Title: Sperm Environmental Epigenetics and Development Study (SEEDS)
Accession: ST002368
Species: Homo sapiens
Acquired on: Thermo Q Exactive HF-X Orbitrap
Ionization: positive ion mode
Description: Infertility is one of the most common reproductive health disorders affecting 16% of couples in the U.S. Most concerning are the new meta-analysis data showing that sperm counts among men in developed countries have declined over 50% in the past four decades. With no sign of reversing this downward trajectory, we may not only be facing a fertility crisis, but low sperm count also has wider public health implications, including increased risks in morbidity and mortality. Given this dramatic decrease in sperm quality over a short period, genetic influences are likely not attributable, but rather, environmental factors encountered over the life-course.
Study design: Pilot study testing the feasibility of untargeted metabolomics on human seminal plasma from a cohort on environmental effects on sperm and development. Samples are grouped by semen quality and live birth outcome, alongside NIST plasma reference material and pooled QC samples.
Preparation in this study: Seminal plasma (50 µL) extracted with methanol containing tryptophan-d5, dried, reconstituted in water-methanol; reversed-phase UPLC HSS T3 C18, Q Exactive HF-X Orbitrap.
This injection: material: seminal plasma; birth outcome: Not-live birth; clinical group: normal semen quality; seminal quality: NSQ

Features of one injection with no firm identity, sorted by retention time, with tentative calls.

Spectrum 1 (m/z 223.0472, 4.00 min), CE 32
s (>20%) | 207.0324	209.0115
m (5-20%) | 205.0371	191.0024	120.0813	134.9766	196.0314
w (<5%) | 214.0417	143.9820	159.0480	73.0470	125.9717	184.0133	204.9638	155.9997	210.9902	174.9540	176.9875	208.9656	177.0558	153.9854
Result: Reads as metal adduct ion. Estimated probability 0.95. The spectrum may be mixed.

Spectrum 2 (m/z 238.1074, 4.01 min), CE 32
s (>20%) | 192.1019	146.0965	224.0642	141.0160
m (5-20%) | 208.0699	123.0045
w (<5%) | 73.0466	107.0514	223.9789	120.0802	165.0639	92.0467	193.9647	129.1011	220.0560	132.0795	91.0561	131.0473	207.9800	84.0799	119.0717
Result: Tentatively 1-carboxyethylphenylalanine, CC(NC(Cc1ccccc1)C(=O)O)C(=O)O (C12H15NO4, [M+H]+). Class: Carboxylic acids and derivatives. Estimated probability 0.52. The spectrum may be mixed.
Assigned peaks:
  146.0965 = C10H12N+ loss of C2H4O4
  192.1019 = C11H14NO2+ loss of CH2O2
Possible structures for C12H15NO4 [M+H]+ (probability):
  1-carboxyethylphenylalanine, CC(NC(Cc1ccccc1)C(=O)O)C(=O)O: 0.52
  not listed: 0.48

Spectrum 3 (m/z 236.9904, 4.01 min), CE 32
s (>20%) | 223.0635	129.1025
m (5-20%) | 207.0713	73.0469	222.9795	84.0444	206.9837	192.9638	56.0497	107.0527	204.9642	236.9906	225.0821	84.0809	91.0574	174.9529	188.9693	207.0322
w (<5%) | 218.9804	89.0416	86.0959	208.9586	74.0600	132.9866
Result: Reads as siloxane background ion. Estimated probability 0.95. The spectrum may be mixed.

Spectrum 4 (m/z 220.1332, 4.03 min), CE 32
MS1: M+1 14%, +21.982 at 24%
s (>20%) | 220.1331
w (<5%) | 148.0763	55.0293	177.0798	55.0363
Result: Best ion formula, uncertain: C13H18NO2+.

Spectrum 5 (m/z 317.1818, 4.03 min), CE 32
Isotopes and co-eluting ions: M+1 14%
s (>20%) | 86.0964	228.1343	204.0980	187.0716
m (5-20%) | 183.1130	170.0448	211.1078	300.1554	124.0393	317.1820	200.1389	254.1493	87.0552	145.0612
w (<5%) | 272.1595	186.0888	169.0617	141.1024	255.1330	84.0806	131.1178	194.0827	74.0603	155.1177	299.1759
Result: Tentatively Leu-Asn-Ala, CC(C)CC(N)C(=O)NC(CC(N)=O)C(=O)NC(C)C(=O)O or a related isomer (C13H24N4O5, [M+H]+). Estimated probability 0.51.
Assigned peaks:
  86.0964 = C5H12N+
  87.0552 = C3H7N2O+
  124.0393 = C6H6NO2+
  145.0612 = C5H9N2O3+
  170.0448 = C7H8NO4+
  183.1130 = C9H15N2O2+
  187.0716 = C7H11N2O4+
  200.1389 = C9H18N3O2+
  204.0980 = C7H14N3O4+
  211.1078 = C10H15N2O3+
  228.1343 = C10H18N3O3+ loss of C3H7NO2
  254.1493 = C12H20N3O3+ loss of CH5NO2
  300.1554 = C13H22N3O5+ loss of NH3
  317.1820 = C13H25N4O5+ precursor
Possible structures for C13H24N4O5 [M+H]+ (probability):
  Leu-Asn-Ala, CC(C)CC(N)C(=O)NC(CC(N)=O)C(=O)NC(C)C(=O)O: 0.20
  Ile-Asn-Ala, CCC(C)C(N)C(=O)NC(CC(N)=O)C(=O)NC(C)C(=O)O: 0.13
  not listed: 0.67

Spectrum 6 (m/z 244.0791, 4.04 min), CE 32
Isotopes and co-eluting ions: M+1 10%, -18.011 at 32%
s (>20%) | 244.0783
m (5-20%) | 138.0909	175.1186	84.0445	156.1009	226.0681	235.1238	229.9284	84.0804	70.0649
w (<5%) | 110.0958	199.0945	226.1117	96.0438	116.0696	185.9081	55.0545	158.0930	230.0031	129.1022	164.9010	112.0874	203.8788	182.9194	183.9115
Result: The ion is C8H15NNaO6+. This scan alone may not settle the call.

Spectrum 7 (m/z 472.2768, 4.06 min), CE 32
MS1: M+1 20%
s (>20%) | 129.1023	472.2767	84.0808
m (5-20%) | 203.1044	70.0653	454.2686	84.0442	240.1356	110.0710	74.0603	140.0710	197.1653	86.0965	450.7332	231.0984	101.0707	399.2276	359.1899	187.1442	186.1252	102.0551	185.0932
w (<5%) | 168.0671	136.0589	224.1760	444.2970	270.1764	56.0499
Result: Best ion formula, uncertain: C21H38N5O7+. Estimated probability 0.76.
Assigned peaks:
  70.0653 = C4H8N+
  74.0603 = C3H8NO+
  84.0442 = C4H6NO+
  84.0808 = C5H10N+
  86.0965 = C5H12N+
  101.0707 = C4H9N2O+
  102.0551 = C4H8NO2+
  110.0710 = C5H8N3+
  129.1023 = C6H13N2O+
  140.0710 = C7H10NO2+
  187.1442 = C9H19N2O2+
  197.1653 = C11H21N2O+
  224.1760 = C12H22N3O+
  231.0984 = C9H15N2O5+
  240.1356 = C13H20O4+•
  472.2767 = C21H38N5O7+ precursor

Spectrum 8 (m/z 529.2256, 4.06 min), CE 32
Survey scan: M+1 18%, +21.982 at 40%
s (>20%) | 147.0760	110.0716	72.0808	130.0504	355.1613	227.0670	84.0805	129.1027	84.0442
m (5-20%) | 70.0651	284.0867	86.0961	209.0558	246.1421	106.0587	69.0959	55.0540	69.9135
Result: Ion C21H33N6O10+, likely [M+H]+ of C21H32N6O10; structure open. Estimated probability 0.86.
Assigned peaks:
  55.0540 = C4H7+
  70.0651 = C4H8N+
  72.0808 = C4H10N+
  84.0442 = C4H6NO+
  84.0805 = C5H10N+
  86.0961 = C5H12N+
  110.0716 = C5H8N3+
  129.1027 = C6H13N2O+
  130.0504 = C5H8NO3+
  147.0760 = C5H11N2O3+
  209.0558 = C9H9N2O4+
  284.0867 = C9H12N6O5+•
Possible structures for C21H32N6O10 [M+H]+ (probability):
  CC(C)C(NC(=O)CNC(=O)C(CC(=O)O)NC(=O)C1CCC(=O)N1)C(=O)NC(CCC(N)=O)C(=O)O (in silico): 0.16
  not listed: 0.84

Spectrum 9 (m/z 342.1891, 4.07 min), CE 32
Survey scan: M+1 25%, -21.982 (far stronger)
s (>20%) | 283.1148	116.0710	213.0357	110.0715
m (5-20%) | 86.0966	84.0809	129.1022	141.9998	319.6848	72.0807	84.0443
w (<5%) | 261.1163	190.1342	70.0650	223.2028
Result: Tentatively the lipid CAR 8:0;O2 (C15H29NO6, [M+Na]+). Another ion of the same compound would help confirm this. Estimated probability 0.75.
Assigned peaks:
  70.0650 = C4H8N+
  72.0807 = C4H10N+
  84.0443 = C4H6NO+
  84.0809 = C5H10N+
  86.0966 = C5H12N+
  116.0710 = C5H10NO2+
  223.2028 = C13H28NaO+
  283.1148 = C12H20NaO6+ loss of C3H9N

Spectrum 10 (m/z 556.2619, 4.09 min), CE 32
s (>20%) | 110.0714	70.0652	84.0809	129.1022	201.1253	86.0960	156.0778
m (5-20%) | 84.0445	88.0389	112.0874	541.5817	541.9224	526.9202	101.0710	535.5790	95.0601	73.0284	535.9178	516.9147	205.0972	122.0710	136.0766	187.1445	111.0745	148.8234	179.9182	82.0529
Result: Fragments with one fitting formula: 129.1022 C6H13N2O+, 122.0710 C6H8N3+, 110.0714 C5H8N3+, 101.0710 C4H9N2O+, 95.0601 C5H7N2+, 88.0389 C3H6NO2+, 86.0960 C5H12N+, 84.0809 C5H10N+, 84.0445 C4H6NO+, 73.0284 C3H5O2+, 70.0652 C4H8N+. Commonly read as 110.0714 (histidine immonium), 86.0960 (leucine or isoleucine immonium), 84.0809 (lysine or pipecolate immonium), though other structures fit.

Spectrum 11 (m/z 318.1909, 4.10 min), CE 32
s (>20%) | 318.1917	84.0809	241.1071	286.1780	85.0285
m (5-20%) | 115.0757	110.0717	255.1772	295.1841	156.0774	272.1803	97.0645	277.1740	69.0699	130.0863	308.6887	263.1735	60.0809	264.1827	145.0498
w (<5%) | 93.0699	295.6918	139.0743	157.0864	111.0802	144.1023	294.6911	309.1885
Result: Tentatively the lipid CAR 8:1;O2 (C15H27NO6, [M+H]+). Estimated probability 0.60. The spectrum may be mixed.
Assigned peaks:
  60.0809 = C3H10N+
  69.0699 = C5H9+
  84.0809 = C5H10N+
  85.0285 = C4H5O2+
  93.0699 = C7H9+
  97.0645 = C6H9O+
  111.0802 = C7H11O+
  115.0757 = C6H11O2+
  130.0863 = C6H12NO2+
  144.1023 = C7H14NO2+
  145.0498 = C6H9O4+
  157.0864 = C8H13O3+
  241.1071 = C12H17O5+ loss of C3H11NO
  318.1917 = C15H28NO6+ precursor

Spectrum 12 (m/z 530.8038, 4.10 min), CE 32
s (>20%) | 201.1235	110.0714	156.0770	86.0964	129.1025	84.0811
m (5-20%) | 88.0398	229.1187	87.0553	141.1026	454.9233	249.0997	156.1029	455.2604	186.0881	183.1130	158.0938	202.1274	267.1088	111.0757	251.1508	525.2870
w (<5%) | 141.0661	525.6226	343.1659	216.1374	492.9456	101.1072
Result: Fragments with one fitting formula: 156.0770 C6H10N3O2+, 141.1026 C7H13N2O+, 129.1025 C6H13N2O+, 110.0714 C5H8N3+, 88.0398 C3H6NO2+, 87.0553 C3H7N2O+, 86.0964 C5H12N+, 84.0811 C5H10N+. Commonly read as 110.0714 (histidine immonium), 86.0964 (leucine or isoleucine immonium), 84.0811 (lysine or pipecolate immonium), though other structures fit.

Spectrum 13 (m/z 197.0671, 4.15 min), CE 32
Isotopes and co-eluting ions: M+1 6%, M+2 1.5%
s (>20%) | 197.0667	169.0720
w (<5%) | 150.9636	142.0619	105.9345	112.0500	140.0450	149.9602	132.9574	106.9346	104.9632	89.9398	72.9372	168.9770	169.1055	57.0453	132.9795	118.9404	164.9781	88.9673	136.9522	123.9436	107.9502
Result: Best ion formula, uncertain: C7H9N4O3+. This spectrum alone may not be enough to confirm it. Estimated probability 0.84.
Assigned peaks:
  112.0500 = C4H6N3O+ loss of C3H3NO2
  140.0450 = C5H6N3O2+ loss of C2H3NO
  142.0619 = C5H8N3O2+ loss of C2HNO
  169.0720 = C6H9N4O2+ loss of CO
  197.0667 = C7H9N4O3+ precursor
Possible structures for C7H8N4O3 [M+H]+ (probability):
  1,3-dimethyluric acid, Cn1c(=O)c2[nH]c(=O)[nH]c2n(C)c1=O: 0.42
  not listed: 0.58

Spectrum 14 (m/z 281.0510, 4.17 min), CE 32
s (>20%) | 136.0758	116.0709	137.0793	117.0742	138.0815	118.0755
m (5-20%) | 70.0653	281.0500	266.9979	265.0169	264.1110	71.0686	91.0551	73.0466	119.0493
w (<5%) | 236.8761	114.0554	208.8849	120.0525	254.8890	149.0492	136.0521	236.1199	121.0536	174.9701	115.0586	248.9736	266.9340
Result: Reads as siloxane background ion. This scan alone may not settle the call. Estimated probability 0.93. The spectrum may be mixed.

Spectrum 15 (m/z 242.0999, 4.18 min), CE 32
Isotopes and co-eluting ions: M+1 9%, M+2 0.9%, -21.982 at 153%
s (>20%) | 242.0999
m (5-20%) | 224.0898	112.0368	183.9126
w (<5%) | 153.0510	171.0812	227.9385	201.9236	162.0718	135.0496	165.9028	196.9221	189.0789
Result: Likely pantothenic acid, CC(C)(CO)C(O)C(=O)NCCC(=O)O (C9H17NO5, [M+Na]+).
